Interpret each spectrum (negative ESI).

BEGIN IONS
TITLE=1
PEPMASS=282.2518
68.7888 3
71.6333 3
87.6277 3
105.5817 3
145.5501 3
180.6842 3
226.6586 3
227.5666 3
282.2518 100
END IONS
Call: Best ion formula, uncertain: C18H33O2-. The selected precursor is its M+1 isotope peak. Retention time: 3.3 min. Energy setting: 40.

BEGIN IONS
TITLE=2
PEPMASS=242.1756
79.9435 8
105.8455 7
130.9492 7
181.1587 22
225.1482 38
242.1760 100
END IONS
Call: Composition C13H24NO3-; not identified further. A better scan would help confirm this. Retention time: 3.2 min. Energy setting: 40.

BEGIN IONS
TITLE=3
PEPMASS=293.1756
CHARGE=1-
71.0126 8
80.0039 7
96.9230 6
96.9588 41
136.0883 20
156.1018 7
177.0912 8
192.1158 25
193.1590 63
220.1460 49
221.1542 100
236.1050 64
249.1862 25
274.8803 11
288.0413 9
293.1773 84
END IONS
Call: Losses from the precursor: CO2 to 249.1862. No formula scored well. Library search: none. Retention time: 3.2 min. Energy setting: 40.

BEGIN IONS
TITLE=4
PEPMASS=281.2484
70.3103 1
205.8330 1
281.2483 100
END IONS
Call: Best ion formula, uncertain: C18H33O2-. A better scan would help confirm this. Retention time: 3.3 min. Energy setting: 40.

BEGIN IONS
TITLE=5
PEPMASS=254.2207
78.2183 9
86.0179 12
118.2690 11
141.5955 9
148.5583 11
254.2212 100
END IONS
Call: Best ion formula, uncertain: C16H29O2-. The selected precursor is its M+1 isotope peak. Retention time: 3.5 min. Energy setting: 40.

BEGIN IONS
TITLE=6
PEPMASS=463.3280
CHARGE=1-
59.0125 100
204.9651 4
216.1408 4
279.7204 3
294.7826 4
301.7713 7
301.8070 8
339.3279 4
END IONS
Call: Best ion formula, uncertain: C24H47O8-. A better scan would help confirm this. Retention time: 3.5 min. Energy setting: 40.

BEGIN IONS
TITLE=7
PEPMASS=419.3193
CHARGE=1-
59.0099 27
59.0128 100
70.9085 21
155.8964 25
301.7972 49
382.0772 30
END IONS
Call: Best ion formula, uncertain: C23H45O6-. The selected precursor is its M+2 isotope peak. Retention time: 3.3 min. Energy setting: 40.

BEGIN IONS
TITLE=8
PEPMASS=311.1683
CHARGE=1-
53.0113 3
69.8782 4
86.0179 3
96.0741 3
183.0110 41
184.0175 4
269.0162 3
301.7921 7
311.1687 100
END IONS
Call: Best ion formula, uncertain: C17H27O3S-. A better scan would help confirm this. Retention time: 3.2 min. Energy setting: 40.

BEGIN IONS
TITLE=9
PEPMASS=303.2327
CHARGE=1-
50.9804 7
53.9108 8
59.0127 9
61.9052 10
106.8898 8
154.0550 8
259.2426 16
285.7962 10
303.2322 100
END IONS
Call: Ion C20H31O2-, likely [M-H]- of C20H32O2; structure open. Retention time: 3.2 min. Energy setting: 40.

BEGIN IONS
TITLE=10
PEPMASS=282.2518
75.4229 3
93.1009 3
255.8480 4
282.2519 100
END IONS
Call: Best ion formula, uncertain: C18H33O2-. The selected precursor is its M+1 isotope peak. Retention time: 3.4 min. Energy setting: 40.

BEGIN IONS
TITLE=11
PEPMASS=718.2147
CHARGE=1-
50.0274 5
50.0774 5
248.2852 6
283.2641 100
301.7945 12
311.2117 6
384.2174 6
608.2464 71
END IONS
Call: Tentative formulas, best first: C29H42N3O14P2- (score 0.35, explains 69%). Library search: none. Retention time: 3.5 min. Energy setting: 40.

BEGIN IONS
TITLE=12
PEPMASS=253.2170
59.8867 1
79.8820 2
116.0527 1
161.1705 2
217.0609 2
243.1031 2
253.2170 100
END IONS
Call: Best ion formula, uncertain: C16H29O2-. Retention time: 3.3 min. Energy setting: 40.

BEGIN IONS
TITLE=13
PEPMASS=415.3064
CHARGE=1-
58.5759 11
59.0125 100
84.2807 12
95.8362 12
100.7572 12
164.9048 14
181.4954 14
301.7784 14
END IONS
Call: Best ion formula, uncertain: C23H43O6-. Retention time: 3.4 min. Energy setting: 40.

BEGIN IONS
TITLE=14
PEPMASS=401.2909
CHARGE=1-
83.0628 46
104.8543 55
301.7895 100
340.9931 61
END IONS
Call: Best ion formula, uncertain: C22H41O6-. A better scan would help confirm this. Much of the strong signal is not assigned to this ion. Retention time: 3.5 min. Energy setting: 40.

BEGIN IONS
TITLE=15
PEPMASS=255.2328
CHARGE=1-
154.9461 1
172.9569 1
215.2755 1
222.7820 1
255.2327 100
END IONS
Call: Best ion formula, uncertain: C16H31O2-. Retention time: 3.4 min. Energy setting: 40.

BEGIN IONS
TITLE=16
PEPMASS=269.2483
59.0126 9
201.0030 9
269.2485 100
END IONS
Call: Best ion formula, uncertain: C17H33O2-. A better scan would help confirm this. Retention time: 3.3 min. Energy setting: 40.

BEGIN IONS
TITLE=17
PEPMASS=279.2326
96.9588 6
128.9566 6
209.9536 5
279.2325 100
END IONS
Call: Best ion formula, uncertain: C18H31O2-. A better scan would help confirm this. Retention time: 3.2 min. Energy setting: 40.

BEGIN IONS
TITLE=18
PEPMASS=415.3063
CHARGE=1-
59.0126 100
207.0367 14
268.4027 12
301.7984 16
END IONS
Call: Best ion formula, uncertain: C23H43O6-. Retention time: 3.2 min. Energy setting: 40.

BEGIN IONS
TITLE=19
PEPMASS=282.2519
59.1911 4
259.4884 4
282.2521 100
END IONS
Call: Best ion formula, uncertain: C18H33O2-. The selected precursor is its M+1 isotope peak. Retention time: 3.4 min. Energy setting: 40.

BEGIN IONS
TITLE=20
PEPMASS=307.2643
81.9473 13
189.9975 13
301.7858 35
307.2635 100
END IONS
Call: Best ion formula, uncertain: C20H35O2-. Retention time: 3.3 min. Energy setting: 40.

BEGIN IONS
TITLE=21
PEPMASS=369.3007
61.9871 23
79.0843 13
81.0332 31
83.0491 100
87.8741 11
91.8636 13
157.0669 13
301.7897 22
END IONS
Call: Composition C22H41O4-; not identified further. The spectrum may be mixed. Retention time: 3.3 min. Energy setting: 40.

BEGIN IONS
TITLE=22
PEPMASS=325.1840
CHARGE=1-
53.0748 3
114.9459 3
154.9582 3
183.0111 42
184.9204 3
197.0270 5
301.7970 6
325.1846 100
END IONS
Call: Tentatively Dodecylbenzenesulfonic acid, CCCCCCCCCCCCc1ccc(S(=O)(=O)O)cc1 or a related isomer (C18H30O3S, [M-H]-). Retention time: 3.2 min. Energy setting: 40.

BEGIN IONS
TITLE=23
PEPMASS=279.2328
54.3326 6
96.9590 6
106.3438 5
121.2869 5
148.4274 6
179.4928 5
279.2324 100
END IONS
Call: Best ion formula, uncertain: C18H31O2-. A better scan would help confirm this. Retention time: 3.5 min. Energy setting: 40.

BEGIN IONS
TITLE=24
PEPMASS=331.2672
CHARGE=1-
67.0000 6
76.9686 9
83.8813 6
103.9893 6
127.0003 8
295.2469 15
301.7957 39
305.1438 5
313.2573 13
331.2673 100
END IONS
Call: Losses from the precursor: H2O to 313.2573, 2 H2O to 295.2469. No formula scored well. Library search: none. Retention time: 3.4 min. Energy setting: 40.

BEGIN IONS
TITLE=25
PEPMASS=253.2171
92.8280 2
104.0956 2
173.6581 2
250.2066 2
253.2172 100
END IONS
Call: Best ion formula, uncertain: C16H29O2-. A better scan would help confirm this. Retention time: 3.4 min. Energy setting: 40.

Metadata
Instrument: Thermo Q Exactive HF hybrid Orbitrap
Run type: blank
Title: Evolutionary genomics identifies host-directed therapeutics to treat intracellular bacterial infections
